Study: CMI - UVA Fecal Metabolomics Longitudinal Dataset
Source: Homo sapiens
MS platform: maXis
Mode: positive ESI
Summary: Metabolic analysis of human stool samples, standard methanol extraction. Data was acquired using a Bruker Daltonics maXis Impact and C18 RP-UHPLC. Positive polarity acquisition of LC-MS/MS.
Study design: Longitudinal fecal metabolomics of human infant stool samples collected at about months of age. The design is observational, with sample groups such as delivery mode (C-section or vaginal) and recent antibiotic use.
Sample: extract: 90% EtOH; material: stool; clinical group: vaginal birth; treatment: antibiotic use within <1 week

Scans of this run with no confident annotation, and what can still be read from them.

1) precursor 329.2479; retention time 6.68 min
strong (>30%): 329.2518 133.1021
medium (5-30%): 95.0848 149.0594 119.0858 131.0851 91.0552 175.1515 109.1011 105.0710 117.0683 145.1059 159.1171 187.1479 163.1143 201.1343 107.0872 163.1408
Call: Small ions: 159.1171 C12H15+, 131.0851 C10H11+, 119.0858 C9H11+, 109.1011 C8H13+. No formula scored well. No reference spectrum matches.

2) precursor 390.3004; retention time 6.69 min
strong (>30%): 120.0810 [C8H10N+] 166.0886
medium (5-30%): 103.0536 [C8H7+] 309.1361 239.2444 206.9982 124.0887 329.2396 149.0602 [C9H9O2+] 158.9553 174.9953 137.1239
weak (<5%): 81.0675 113.1291 153.9401 176.0577 297.0905 131.0530
Call: Ion C24H40NO3+, likely [M+H]+ of C24H39NO3; structure open. Likely class: Carboxylic acids and derivatives.
Structure candidates for C24H39NO3 [M+H]+, most likely first: Phe-C15:0, CCCCCCCCCCCCCCC(=O)NC(Cc1ccccc1)C(=O)O, p=0.18 | not listed, p=0.82

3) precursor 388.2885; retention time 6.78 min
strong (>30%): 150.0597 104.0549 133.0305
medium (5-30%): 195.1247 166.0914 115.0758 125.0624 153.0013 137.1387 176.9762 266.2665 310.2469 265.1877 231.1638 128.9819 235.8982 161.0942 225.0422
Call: Tentative composition C21H42NO3S+.

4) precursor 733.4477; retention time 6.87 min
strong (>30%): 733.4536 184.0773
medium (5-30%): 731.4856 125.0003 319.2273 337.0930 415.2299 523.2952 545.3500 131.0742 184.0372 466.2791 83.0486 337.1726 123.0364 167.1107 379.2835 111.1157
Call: No formula scored well. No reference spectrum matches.

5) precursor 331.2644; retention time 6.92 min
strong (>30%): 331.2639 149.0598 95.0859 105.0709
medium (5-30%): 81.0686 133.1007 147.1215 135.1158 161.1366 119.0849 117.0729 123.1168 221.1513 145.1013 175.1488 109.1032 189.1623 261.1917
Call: Small ions: 145.1013 C11H13+, 123.1168 C9H15+, 95.0859 C7H11+. No formula scored well. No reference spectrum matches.

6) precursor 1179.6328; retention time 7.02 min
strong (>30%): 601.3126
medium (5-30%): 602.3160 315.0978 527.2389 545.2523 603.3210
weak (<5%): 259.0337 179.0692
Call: Tentative composition C56H102NaO20P2+. Another ion of the same compound would help confirm this. Some main peaks are unassigned, so the spectrum may be mixed.

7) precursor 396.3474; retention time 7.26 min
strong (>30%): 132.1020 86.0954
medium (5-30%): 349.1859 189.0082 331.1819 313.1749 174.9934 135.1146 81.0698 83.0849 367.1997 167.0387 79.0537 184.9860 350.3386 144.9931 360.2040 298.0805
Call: Tentatively the lipid FA 18:1 amide of leucine (C24H45NO3, [M+H]+).

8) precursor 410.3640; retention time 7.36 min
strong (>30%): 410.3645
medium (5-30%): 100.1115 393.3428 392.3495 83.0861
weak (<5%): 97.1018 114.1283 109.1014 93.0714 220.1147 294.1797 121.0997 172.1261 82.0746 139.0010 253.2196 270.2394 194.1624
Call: Tentative composition C25H48NO3+.

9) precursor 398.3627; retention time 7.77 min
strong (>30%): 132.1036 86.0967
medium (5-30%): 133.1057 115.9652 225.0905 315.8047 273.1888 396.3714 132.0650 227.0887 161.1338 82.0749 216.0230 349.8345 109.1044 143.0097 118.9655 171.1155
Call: Ion formula C24H48NO3+; adduct and structure open. This scan alone may not settle the call. Some main peaks are unassigned, so the spectrum may be mixed.

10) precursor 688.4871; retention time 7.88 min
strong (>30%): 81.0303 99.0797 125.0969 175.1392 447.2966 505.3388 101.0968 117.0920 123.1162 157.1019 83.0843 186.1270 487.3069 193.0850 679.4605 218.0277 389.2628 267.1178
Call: Small ions: 157.1019 C12H13+, 125.0969 C8H13O+, 101.0968 C6H13O+. No formula scored well. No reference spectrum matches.

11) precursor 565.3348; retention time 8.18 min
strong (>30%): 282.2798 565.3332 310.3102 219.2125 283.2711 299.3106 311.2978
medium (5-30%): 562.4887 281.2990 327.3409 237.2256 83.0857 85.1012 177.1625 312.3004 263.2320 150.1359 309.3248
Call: Small ions: 85.1012 C6H13+, 83.0857 C6H11+. No formula scored well. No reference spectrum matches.

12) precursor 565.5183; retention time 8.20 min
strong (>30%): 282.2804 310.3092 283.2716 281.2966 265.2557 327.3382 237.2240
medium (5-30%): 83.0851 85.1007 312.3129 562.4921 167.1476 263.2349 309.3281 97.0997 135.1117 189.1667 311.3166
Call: Ion formula C36H69O4+; adduct and structure open. This scan alone may not settle the call. Some main peaks are unassigned, so the spectrum may be mixed.

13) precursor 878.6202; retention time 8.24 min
strong (>30%): 264.2693 [C18H34N+] 536.5087
medium (5-30%): 252.2687 [C17H34N+] 265.2706 860.6083 [C46H86NO13+ (H2O lost)] 518.4957 [C34H64NO2+] 537.5089 282.2814 861.6194 506.5005 253.2793
Call: Tentatively the lipid Hex2Cer 34:1;O3 (C46H87NO14, [M+H]+).

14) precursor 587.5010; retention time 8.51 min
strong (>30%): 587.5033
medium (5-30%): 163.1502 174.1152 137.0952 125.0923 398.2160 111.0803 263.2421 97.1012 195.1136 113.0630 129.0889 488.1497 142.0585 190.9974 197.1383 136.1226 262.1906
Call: Tentative composition C36H68NaO4+. Another ion of the same compound would help confirm this.

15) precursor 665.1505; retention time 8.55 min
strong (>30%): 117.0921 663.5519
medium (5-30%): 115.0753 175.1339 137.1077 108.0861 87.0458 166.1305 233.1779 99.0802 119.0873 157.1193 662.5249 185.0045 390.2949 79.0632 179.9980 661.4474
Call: Small ions: 137.1077 C8H13N2+, 115.0753 C6H11O2+. No formula scored well. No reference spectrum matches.

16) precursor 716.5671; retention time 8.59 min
strong (>30%): 264.2692 [C18H34N+] 536.5056 [C34H66NO3+] 518.4980
medium (5-30%): 252.2686 [C17H34N+] 698.5557 [C40H76NO8+ (H2O lost)] 265.2699 537.5075 699.5615 519.4990 282.2811
weak (<5%): 83.0851 [C6H11+]
Call: Ion C40H78NO9+, likely [M+H]+ of C40H77NO9; structure open. Likely class: Sphingolipids. This scan alone may not settle the call.

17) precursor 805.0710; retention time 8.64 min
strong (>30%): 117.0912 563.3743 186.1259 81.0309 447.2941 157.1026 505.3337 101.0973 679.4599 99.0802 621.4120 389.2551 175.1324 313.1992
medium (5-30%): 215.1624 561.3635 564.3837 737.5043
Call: Small ions: 117.0912 C6H13O2+. No formula scored well. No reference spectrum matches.

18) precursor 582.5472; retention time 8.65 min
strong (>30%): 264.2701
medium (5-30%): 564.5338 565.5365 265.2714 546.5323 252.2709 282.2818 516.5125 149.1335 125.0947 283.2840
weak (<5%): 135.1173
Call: Ion formula C36H72NO4+; adduct and structure open. This scan alone may not settle the call.

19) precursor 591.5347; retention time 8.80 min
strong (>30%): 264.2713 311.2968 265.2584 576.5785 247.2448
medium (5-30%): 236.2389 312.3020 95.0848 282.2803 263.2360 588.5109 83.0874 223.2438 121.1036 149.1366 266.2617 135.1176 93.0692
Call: Tentative composition C38H71O4+. This scan alone may not settle the call. Some main peaks are unassigned, so the spectrum may be mixed.

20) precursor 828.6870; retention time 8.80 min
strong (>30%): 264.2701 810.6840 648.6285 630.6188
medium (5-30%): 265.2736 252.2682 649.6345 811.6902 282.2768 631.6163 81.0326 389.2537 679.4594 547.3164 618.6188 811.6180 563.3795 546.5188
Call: Tentative composition C48H95NO7P+.

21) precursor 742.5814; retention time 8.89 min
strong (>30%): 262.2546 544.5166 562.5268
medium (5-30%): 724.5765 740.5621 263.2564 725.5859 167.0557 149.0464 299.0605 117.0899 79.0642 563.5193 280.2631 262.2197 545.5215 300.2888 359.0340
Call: Small ions: 149.0464 C6H5N4O+. No formula scored well. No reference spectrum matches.

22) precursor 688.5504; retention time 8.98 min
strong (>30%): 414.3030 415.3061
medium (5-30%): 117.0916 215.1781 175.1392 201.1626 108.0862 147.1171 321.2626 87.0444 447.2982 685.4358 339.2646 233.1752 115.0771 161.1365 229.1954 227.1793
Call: Small ions: 147.1171 C11H15+, 117.0916 C6H13O2+, 87.0444 C4H7O2+. No formula scored well. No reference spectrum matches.

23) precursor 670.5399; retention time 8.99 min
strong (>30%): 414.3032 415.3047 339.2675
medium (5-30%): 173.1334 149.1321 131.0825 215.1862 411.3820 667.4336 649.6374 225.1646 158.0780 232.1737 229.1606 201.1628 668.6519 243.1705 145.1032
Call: Small ions: 173.1334 C13H17+, 149.1321 C11H17+. No formula scored well. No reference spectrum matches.

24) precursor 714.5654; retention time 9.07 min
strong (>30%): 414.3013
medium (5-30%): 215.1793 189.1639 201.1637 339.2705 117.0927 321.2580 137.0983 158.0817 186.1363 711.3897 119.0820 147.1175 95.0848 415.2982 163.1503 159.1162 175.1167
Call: Small ions: 158.0817 C7H12NO3+, 147.1175 C11H15+, 119.0820 C4H11N2O2+. No formula scored well. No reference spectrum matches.

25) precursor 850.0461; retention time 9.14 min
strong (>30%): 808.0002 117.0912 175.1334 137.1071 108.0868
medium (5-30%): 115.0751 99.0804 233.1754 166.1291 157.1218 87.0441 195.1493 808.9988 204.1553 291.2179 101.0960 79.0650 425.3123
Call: Small ions: 137.1071 C8H13N2+, 117.0912 C6H13O2+, 101.0960 C6H13O+, 99.0804 C6H11O+, 87.0441 C4H7O2+. No formula scored well. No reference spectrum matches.
